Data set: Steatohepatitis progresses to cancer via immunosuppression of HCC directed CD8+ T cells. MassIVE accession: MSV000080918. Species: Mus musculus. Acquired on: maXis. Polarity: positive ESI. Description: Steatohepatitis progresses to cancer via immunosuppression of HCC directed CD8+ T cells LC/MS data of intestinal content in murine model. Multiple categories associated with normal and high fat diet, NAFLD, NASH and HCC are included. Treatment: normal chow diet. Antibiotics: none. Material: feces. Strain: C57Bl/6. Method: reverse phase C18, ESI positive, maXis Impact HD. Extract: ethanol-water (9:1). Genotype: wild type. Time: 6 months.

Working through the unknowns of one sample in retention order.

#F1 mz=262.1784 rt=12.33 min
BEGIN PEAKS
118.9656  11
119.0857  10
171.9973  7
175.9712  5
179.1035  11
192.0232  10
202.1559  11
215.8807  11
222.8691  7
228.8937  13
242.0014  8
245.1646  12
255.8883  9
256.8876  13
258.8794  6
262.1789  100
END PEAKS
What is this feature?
Tentative composition C16H24NO2+. A better scan would help confirm this.

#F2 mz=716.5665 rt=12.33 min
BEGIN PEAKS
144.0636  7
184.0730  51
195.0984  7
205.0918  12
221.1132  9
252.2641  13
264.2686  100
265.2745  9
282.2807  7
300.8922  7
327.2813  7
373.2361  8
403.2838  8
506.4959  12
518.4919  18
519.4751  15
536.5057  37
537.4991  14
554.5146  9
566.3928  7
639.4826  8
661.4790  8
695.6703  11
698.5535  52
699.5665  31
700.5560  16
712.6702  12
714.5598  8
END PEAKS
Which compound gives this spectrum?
Mass differences fit H2O to 698.5535. By mass alone: 144.0636 C6H10NO3+.

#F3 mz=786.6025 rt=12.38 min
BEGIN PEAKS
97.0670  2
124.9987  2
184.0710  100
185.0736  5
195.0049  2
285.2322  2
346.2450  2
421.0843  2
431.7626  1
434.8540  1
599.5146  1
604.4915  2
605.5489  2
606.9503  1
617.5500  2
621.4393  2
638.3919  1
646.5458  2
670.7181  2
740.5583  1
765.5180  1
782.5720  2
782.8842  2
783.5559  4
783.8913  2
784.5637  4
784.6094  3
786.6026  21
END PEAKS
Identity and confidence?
Tentative composition C44H85NO8P+. Class: Glycerophospholipids. Confidence 0.87.
Annotated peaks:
- m/z 786.6026 C44H85NO8P+ (precursor)
- m/z 184.0710 C5H15NO4P+
